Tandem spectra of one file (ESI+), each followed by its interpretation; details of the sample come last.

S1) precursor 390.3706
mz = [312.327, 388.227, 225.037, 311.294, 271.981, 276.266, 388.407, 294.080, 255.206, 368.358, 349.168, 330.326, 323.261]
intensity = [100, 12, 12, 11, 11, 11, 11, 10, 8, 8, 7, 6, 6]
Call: The ion is C24H49NNaO+. Another ion of the same compound would help confirm this. Observed at 612 s.

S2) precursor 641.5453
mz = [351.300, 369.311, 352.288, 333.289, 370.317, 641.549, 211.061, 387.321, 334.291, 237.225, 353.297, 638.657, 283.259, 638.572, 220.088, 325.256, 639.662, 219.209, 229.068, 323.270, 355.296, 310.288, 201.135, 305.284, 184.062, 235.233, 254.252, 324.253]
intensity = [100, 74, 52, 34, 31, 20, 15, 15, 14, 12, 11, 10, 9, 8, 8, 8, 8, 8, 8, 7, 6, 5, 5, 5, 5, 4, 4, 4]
ann = ["C21H39N2O2+", "C21H41N2O3+", "C24H36N2+•", "C21H37N2O+", "", "precursor", "C10H11O5+", "C21H43N2O4+", "", "", "", "", "", "", "", "", "", "", "", "C19H35N2O2+", "C20H39N2O3+", "", "", "C21H37O+", "", "", "", "C19H34NO3+"]
Call: Best ion formula, uncertain: C37H73N2O6+. Another ion of the same compound would help confirm this. Observed at 617 s.

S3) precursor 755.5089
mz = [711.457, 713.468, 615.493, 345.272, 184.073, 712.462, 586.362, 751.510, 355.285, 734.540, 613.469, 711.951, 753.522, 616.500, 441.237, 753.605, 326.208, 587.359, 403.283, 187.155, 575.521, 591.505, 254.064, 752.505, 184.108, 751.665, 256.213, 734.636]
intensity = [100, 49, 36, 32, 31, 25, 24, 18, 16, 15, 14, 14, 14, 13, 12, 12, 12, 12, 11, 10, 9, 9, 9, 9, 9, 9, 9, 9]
ann = ["C40H67NNaO6P+•", "", "", "", "", "", "C32H54NNaO5P+", "", "", "", "", "", "", "", "", "", "", "", "", "", "C41H67O+", "", "", "", "", "", "", ""]
Call: Best ion formula, uncertain: C42H73N2NaO6P+. Observed at 623 s.

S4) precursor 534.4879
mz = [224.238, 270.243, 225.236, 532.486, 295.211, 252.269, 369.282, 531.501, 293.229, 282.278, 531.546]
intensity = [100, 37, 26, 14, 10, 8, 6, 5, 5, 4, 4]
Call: Tentative formulas, best first: C34H64NO3+ 0.62. Top candidate: [M+H]+ of C34H63NO3. Under C34H64NO3+: main product ions: 282.278 C18H36NO+, 270.243 C16H32NO2+, 252.269 C17H34N+, 224.238 C15H30N+. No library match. Observed at 628 s.

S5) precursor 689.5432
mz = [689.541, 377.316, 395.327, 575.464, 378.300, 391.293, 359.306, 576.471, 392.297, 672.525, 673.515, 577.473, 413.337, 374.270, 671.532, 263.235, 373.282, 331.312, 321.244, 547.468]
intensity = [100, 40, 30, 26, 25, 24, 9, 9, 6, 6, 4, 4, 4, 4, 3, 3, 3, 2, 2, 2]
ann = ["precursor", "", "", "", "C23H40NO3+", "C21H40N2NaO3+", "C23H39N2O+", "", "", "", "C38H70N2NaO6+", "", "", "C23H36NO3+", "C39H72N2NaO5+", "C16H32NaO+", "C21H38N2NaO2+", "", "C20H33O3+", ""]
Call: Best ion formula, uncertain: C39H74N2NaO6+. Another ion of the same compound would help confirm this. Observed at 636 s.

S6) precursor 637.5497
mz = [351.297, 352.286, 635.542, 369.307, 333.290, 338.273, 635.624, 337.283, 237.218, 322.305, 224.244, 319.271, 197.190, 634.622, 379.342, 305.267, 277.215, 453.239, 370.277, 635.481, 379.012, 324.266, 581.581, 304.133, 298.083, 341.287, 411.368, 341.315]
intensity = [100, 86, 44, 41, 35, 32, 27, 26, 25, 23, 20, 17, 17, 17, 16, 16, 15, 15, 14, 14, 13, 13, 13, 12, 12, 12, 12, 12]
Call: Best ion formula, uncertain: C38H73N2O5+. Observed at 636 s.

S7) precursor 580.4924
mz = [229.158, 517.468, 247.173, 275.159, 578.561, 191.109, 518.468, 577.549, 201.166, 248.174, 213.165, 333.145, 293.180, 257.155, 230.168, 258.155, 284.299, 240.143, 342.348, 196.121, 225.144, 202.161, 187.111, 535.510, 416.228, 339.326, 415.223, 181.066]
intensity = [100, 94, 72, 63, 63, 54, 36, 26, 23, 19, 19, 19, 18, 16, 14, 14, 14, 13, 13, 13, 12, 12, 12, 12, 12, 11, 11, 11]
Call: Best ion formula, uncertain: C35H66NO5+. Some main peaks are unassigned, so the spectrum may be mixed. Observed at 649 s.

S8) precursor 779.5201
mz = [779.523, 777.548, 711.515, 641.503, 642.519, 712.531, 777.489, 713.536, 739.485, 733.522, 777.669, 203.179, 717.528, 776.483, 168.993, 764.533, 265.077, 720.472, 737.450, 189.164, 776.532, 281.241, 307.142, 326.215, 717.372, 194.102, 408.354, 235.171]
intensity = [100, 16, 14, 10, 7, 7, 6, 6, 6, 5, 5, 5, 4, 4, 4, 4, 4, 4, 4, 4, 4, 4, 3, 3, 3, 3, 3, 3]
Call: Best ion formula, uncertain: C42H77NaO9P+. Another ion of the same compound would help confirm this. Observed at 652 s.

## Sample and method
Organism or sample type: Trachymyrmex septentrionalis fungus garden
MS platform: maXis
This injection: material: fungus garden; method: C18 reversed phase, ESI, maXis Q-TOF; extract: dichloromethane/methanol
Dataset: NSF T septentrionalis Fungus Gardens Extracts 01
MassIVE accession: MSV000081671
